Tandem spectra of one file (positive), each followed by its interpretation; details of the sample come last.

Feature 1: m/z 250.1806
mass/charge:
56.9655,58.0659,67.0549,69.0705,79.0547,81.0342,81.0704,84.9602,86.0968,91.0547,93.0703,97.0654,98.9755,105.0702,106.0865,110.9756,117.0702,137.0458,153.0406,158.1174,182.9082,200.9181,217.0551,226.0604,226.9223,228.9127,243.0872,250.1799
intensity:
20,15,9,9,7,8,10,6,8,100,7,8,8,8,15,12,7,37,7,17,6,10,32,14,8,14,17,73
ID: Small ions: 117.0702 C9H9+, 106.0865 C4H12NO2+, 105.0702 C8H9+, 97.0654 C6H9O+, 93.0703 C7H9+, 91.0547 C7H7+, 86.0968 C5H12N+, 81.0704 C6H9+, 81.0342 C5H5O+, 79.0547 C6H7+, 69.0705 C5H9+, 67.0549 C5H7+, 58.0659 C3H8N+. Often a marker: 91.0547 (benzyl or tropylium); isomers are possible. Eluted at 129 s.

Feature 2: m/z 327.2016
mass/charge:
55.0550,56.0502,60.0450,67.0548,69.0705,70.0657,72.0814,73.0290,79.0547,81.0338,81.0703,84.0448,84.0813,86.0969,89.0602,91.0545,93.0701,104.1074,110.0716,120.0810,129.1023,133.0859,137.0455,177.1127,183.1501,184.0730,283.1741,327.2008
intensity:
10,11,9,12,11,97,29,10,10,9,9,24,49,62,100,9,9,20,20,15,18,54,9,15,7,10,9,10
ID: Small ions: 120.0810 C8H10N+, 110.0716 C5H8N3+, 104.1074 C5H14NO+, 93.0701 C7H9+, 91.0545 C7H7+, 89.0602 C4H9O2+, 86.0969 C5H12N+, 84.0813 C5H10N+, 84.0448 C4H6NO+, 81.0703 C6H9+, 81.0338 C5H5O+, 79.0547 C6H7+, 73.0290 C3H5O2+, 72.0814 C4H10N+, 70.0657 C4H8N+, 69.0705 C5H9+, 67.0548 C5H7+, 60.0450 C2H6NO+, 56.0502 C3H6N+, 55.0550 C4H7+. Often a marker: 120.0810 (phenylalanine immonium), 110.0716 (histidine immonium), 104.1074 (choline); isomers are possible. Candidate ion formulas, none certain: C15H27N4O4+ (100% of fragment height). Eluted at 129 s.

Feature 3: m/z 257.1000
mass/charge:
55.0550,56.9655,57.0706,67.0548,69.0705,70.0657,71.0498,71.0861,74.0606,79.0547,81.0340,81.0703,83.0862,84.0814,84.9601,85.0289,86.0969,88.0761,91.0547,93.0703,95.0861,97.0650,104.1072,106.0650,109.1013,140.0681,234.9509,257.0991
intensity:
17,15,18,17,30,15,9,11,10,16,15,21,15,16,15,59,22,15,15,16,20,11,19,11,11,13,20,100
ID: Small ions: 106.0650 C7H8N+, 104.1072 C5H14NO+, 97.0650 C6H9O+, 95.0861 C7H11+, 93.0703 C7H9+, 91.0547 C7H7+, 88.0761 C4H10NO+, 86.0969 C5H12N+, 85.0289 C4H5O2+, 84.0814 C5H10N+, 83.0862 C6H11+, 81.0703 C6H9+, 81.0340 C5H5O+, 79.0547 C6H7+, 74.0606 C3H8NO+, 71.0861 C5H11+, 71.0498 C4H7O+, 70.0657 C4H8N+, 69.0705 C5H9+, 67.0548 C5H7+, 57.0706 C4H9+, 55.0550 C4H7+. Often a marker: 104.1072 (choline), 91.0547 (benzyl or tropylium), 86.0969 (leucine or isoleucine immonium); isomers are possible. Eluted at 130 s.

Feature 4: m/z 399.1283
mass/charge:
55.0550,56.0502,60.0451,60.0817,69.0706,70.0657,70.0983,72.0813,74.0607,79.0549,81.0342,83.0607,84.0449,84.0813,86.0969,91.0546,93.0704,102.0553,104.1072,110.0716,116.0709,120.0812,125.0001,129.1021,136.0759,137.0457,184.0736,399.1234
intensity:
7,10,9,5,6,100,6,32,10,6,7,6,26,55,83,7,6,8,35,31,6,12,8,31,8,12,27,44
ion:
C4H7+,C3H6N+,C2H6NO+,C3H10N+,C5H9+,C4H8N+,-,C4H10N+,C3H8NO+,C6H7+,C5H5O+,C4H7N2+,C4H6NO+,C5H10N+,C5H12N+,C7H7+,C7H9+,C4H8NO2+,C5H14NO+,C5H8N3+,C5H10NO2+,C8H10N+,-,C6H13N2O+,C8H10NO+,-,C10H11NNaO+,-
ID: Likely Riboflavin, Cc1cc2nc3c(=O)[nH]c(=O)nc-3n(CC(O)C(O)C(O)CO)c2cc1C (C17H20N4O6, [M+Na]+). This scan alone may not settle the call. Confidence 0.75. Eluted at 130 s.
Structure candidates for C17H20N4O6 [M+Na]+, most likely first: Riboflavin, Cc1cc2nc3c(=O)[nH]c(=O)nc-3n(CC(O)C(O)C(O)CO)c2cc1C: 75%; not listed: 25%

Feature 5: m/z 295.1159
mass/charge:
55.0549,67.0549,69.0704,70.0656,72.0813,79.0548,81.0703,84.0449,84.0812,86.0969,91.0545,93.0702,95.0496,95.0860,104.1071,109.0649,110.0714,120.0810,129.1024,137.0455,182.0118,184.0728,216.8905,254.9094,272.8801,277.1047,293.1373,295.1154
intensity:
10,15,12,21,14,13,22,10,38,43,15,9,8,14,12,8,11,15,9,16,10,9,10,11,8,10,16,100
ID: Small ions: 120.0810 C8H10N+, 110.0714 C5H8N3+, 104.1071 C5H14NO+, 95.0860 C7H11+, 95.0496 C6H7O+, 93.0702 C7H9+, 91.0545 C7H7+, 86.0969 C5H12N+, 84.0812 C5H10N+, 84.0449 C4H6NO+, 81.0703 C6H9+, 79.0548 C6H7+, 72.0813 C4H10N+, 70.0656 C4H8N+, 69.0704 C5H9+, 67.0549 C5H7+, 55.0549 C4H7+. Often a marker: 120.0810 (phenylalanine immonium), 110.0714 (histidine immonium), 104.1071 (choline); isomers are possible. Eluted at 130 s.

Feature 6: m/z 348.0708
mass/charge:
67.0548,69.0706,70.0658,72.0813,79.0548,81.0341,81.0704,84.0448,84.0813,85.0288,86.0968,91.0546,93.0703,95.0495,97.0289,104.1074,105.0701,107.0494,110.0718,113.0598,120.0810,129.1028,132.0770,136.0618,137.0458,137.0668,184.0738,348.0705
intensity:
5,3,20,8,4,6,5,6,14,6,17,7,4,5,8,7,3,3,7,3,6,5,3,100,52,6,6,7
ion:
C5H7+,-,C4H8N+,C4H10N+,-,C5H5O+,C6H9+,C4H6NO+,C5H10N+,C4H5O2+,C5H12N+,C7H7+,C7H9+,C6H7O+,C5H5O2+,-,-,-,C5H8N3+,-,C8H10N+,C6H13N2O+,-,-,-,-,-,precursor
ID: C10H15N5O7P+; most likely C10H14N5O7P as [M+H]+. No structure assigned. Confidence 0.72. Eluted at 131 s.

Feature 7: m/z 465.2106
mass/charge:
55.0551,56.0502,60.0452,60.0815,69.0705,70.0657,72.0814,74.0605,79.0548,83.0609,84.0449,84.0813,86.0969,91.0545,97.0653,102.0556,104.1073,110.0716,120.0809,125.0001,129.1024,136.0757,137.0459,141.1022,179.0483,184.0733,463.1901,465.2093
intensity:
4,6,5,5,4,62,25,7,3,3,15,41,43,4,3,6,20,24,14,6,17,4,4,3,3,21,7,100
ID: Small ions: 120.0809 C8H10N+, 110.0716 C5H8N3+, 104.1073 C5H14NO+, 102.0556 C4H8NO2+, 91.0545 C7H7+, 86.0969 C5H12N+, 84.0813 C5H10N+, 84.0449 C4H6NO+, 74.0605 C3H8NO+, 72.0814 C4H10N+, 70.0657 C4H8N+, 69.0705 C5H9+, 60.0815 C3H10N+, 60.0452 C2H6NO+, 56.0502 C3H6N+, 55.0551 C4H7+. Often a marker: 120.0809 (phenylalanine immonium), 110.0716 (histidine immonium), 104.1073 (choline); isomers are possible. Eluted at 131 s.

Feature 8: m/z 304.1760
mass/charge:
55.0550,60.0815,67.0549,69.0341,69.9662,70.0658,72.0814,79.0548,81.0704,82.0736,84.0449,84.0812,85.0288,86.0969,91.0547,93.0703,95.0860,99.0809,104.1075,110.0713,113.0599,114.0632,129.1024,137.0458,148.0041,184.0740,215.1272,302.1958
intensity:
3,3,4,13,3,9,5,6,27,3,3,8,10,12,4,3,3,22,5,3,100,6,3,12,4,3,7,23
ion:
-,-,C5H7+,C4H5O+,-,C4H8N+,C4H10N+,C6H7+,C6H9+,-,-,C5H10N+,C4H5O2+,C5H12N+,-,-,-,C6H11O+,C5H14NO+,-,C6H9O2+,-,-,C4H9O5+,-,-,-,-
ID: Ion formula probably C14H26NO6+. This scan alone may not settle the call. Confidence 0.69. Eluted at 131 s.
Structure candidates for C14H22O6 [M+NH4]+, most likely first: C=C(C)C(=O)OCCOCCOCCOC(=O)C(=C)C: 25%; not listed: 75%

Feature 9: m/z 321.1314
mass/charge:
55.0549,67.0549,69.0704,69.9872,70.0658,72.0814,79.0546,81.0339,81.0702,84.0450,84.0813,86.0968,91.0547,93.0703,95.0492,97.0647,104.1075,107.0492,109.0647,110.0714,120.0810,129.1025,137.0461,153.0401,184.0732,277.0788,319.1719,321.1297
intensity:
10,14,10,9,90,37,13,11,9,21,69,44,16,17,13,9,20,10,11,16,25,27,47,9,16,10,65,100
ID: Small ions: 137.0461 C5H5N4O+, 129.1025 C6H13N2O+, 120.0810 C8H10N+, 110.0714 C5H8N3+, 104.1075 C5H14NO+, 93.0703 C7H9+, 91.0547 C7H7+, 86.0968 C5H12N+, 84.0813 C5H10N+, 84.0450 C4H6NO+, 81.0702 C6H9+, 81.0339 C5H5O+, 79.0546 C6H7+, 72.0814 C4H10N+, 70.0658 C4H8N+, 69.0704 C5H9+, 67.0549 C5H7+, 55.0549 C4H7+. Often a marker: 120.0810 (phenylalanine immonium), 110.0714 (histidine immonium), 104.1075 (choline); isomers are possible. Eluted at 131 s.

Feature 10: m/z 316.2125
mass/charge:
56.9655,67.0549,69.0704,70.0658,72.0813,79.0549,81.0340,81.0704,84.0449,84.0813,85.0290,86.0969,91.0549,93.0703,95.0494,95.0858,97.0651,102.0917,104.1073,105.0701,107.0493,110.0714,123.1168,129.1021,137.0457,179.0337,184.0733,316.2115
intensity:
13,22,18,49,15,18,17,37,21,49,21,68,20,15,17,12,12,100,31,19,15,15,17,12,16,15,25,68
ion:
-,C5H7+,C5H9+,C4H8N+,C4H10N+,C6H7+,C5H5O+,C6H9+,C4H6NO+,C5H10N+,C4H5O2+,C5H12N+,C7H7+,C7H9+,C6H7O+,C7H11+,C6H9O+,C5H12NO+,C5H14NO+,C8H9+,C7H7O+,-,C9H15+,-,C4H9O5+,-,C9H12O4+•,precursor
ID: Ion formula probably C16H30NO5+. This scan alone may not settle the call. Confidence 0.51. Eluted at 131 s.

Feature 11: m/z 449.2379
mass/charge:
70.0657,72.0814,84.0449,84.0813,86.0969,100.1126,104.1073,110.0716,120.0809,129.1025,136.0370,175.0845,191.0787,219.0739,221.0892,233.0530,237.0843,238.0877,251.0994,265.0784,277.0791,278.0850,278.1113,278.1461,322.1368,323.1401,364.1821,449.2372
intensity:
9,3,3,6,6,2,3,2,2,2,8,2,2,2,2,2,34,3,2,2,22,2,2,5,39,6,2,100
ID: Small ions: 129.1025 C6H13N2O+, 120.0809 C8H10N+, 110.0716 C5H8N3+, 104.1073 C5H14NO+, 100.1126 C6H14N+, 86.0969 C5H12N+, 84.0813 C5H10N+, 84.0449 C4H6NO+, 72.0814 C4H10N+, 70.0657 C4H8N+. Often a marker: 84.0813 (lysine or pipecolate immonium), 70.0657 (proline immonium); isomers are possible. Eluted at 132 s.

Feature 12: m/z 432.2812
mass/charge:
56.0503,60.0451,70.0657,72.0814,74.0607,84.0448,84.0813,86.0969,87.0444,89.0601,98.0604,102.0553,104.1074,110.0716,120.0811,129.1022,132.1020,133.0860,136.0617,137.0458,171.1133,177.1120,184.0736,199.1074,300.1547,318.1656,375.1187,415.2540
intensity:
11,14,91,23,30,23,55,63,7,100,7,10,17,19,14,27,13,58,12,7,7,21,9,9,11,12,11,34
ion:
-,-,-,-,-,-,-,-,C4H7O2+,C4H9O2+,-,-,-,-,-,-,-,C6H13O3+,-,C4H9O5+,-,C8H17O4+,-,-,-,-,-,C18H39O10+ (NH3 lost)
ID: Ion formula probably C18H42NO10+. This scan alone may not settle the call. Confidence 0.86. Eluted at 132 s.

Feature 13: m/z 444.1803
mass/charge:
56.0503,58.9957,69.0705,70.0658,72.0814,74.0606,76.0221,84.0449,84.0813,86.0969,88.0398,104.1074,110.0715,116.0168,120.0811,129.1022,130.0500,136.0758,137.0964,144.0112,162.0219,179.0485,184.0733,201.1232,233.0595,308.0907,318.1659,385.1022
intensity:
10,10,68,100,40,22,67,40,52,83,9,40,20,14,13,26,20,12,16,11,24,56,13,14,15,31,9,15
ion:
C3H6N+,C2H3S+,C5H9+,C4H8N+,C4H10N+,C3H8NO+,C2H6NS+,C4H6NO+,C5H10N+,C5H12N+,C3H6NO2+,C5H14NO+,C5H8N3+,C4H6NOS+,C8H10N+,C6H13N2O+,C5H8NO3+,C8H10NO+,C9H13O+,C5H6NO2S+,C5H8NO3S+,C5H11N2O3S+,C9H12O4+•,C9H17N2O3+,-,C10H18N3O6S+,C13H24N3O6+,-
ID: C19H30N3O7S+; most likely C19H29N3O7S as [M+H]+. No structure assigned. Confidence 0.82. Eluted at 132 s.
Structure candidates for C19H29N3O7S [M+H]+, most likely first: CCCCC=CC=CC(=O)NC(CCC(=O)NC(CS)C(=O)NCC(=O)O)C(=O)O (in silico): 20%; not listed: 80%

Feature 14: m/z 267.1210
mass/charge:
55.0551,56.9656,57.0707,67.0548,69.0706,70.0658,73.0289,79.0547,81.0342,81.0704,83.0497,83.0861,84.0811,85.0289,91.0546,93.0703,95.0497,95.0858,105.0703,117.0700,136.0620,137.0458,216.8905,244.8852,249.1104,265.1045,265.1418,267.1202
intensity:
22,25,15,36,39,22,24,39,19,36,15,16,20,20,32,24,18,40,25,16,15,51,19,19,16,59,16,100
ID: Mass differences fit H2O to 249.1104. Small ions: 136.0620 C5H6N5+, 117.0700 C9H9+, 105.0703 C8H9+, 95.0858 C7H11+, 95.0497 C6H7O+, 93.0703 C7H9+, 91.0546 C7H7+, 85.0289 C4H5O2+, 84.0811 C5H10N+, 83.0861 C6H11+, 83.0497 C5H7O+, 81.0704 C6H9+, 81.0342 C5H5O+, 79.0547 C6H7+, 73.0289 C3H5O2+, 70.0658 C4H8N+, 69.0706 C5H9+, 67.0548 C5H7+, 57.0707 C4H9+, 55.0551 C4H7+. Often a marker: 136.0620 (protonated adenine), 91.0546 (benzyl or tropylium), 84.0811 (lysine or pipecolate immonium); isomers are possible. Eluted at 133 s.

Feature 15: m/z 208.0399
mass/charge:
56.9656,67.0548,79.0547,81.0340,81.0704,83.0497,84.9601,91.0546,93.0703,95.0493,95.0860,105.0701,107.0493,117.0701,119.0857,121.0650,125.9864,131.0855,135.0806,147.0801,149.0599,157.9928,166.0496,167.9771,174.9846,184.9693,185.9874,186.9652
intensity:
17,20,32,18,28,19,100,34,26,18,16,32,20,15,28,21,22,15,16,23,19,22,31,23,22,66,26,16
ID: Not annotated. Eluted at 133 s.

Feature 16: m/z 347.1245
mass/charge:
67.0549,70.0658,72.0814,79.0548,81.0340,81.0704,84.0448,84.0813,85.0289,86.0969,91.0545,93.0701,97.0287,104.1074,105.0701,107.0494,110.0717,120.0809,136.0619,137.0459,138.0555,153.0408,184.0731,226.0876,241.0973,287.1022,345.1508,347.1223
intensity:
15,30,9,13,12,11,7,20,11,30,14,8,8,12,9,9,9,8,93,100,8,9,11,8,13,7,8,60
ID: Small ions: 138.0555 C7H8NO2+, 120.0809 C8H10N+, 110.0717 C5H8N3+, 107.0494 C7H7O+, 105.0701 C8H9+, 104.1074 C5H14NO+, 97.0287 C5H5O2+, 93.0701 C7H9+, 91.0545 C7H7+, 86.0969 C5H12N+, 85.0289 C4H5O2+, 84.0813 C5H10N+, 84.0448 C4H6NO+, 81.0704 C6H9+, 81.0340 C5H5O+, 79.0548 C6H7+, 72.0814 C4H10N+, 70.0658 C4H8N+, 67.0549 C5H7+. Often a marker: 84.0813 (lysine or pipecolate immonium), 70.0658 (proline immonium); isomers are possible. Candidate ion formulas, none certain: C18H15N6O2+ (96% of fragment height). Eluted at 134 s.

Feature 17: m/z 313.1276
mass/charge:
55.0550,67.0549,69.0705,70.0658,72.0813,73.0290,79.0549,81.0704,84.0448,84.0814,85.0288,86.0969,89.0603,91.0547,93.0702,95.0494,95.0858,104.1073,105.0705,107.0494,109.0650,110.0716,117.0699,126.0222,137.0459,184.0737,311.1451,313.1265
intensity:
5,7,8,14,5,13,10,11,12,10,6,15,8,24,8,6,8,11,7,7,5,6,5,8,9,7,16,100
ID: Small ions: 117.0699 C9H9+, 110.0716 C5H8N3+, 109.0650 C7H9O+, 107.0494 C7H7O+, 105.0705 C8H9+, 104.1073 C5H14NO+, 95.0858 C7H11+, 95.0494 C6H7O+, 93.0702 C7H9+, 91.0547 C7H7+, 89.0603 C4H9O2+, 86.0969 C5H12N+, 85.0288 C4H5O2+, 84.0814 C5H10N+, 84.0448 C4H6NO+, 81.0704 C6H9+, 79.0549 C6H7+, 73.0290 C3H5O2+, 72.0813 C4H10N+, 70.0658 C4H8N+, 69.0705 C5H9+, 67.0549 C5H7+, 55.0550 C4H7+. Often a marker: 110.0716 (histidine immonium), 104.1073 (choline), 91.0547 (benzyl or tropylium); isomers are possible. Eluted at 134 s.

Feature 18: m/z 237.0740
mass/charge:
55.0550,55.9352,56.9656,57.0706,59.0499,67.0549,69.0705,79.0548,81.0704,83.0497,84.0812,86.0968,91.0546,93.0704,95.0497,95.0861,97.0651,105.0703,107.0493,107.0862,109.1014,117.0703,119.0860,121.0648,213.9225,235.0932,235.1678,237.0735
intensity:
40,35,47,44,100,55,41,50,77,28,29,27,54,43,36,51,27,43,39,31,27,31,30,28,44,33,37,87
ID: Small ions: 109.1014 C8H13+, 107.0862 C8H11+, 107.0493 C7H7O+, 105.0703 C8H9+, 97.0651 C6H9O+, 95.0861 C7H11+, 95.0497 C6H7O+, 93.0704 C7H9+, 91.0546 C7H7+, 86.0968 C5H12N+, 84.0812 C5H10N+, 83.0497 C5H7O+, 81.0704 C6H9+, 79.0548 C6H7+, 69.0705 C5H9+, 67.0549 C5H7+, 59.0499 C3H7O+, 57.0706 C4H9+, 55.0550 C4H7+. Often a marker: 91.0546 (benzyl or tropylium), 86.0968 (leucine or isoleucine immonium), 84.0812 (lysine or pipecolate immonium); isomers are possible. Eluted at 134 s.

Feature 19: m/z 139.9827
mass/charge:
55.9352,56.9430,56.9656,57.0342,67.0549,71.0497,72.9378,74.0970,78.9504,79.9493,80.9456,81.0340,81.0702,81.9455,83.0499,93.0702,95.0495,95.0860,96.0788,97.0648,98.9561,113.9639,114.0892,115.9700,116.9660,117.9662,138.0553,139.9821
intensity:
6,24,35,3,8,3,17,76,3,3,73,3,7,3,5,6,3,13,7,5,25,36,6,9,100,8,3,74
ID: Reads as inorganic or metal-containing ion. Confidence 0.80. Eluted at 134 s.

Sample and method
Organism or sample type: Mus musculus
MS platform: Q Exactive
Latitude and longitude as deposited: 35.19 N, 97.44 W
Method: C8 column, positive mode, Q Exactive
Extract: methanol-water (1:1)
Material: heart slices
Title: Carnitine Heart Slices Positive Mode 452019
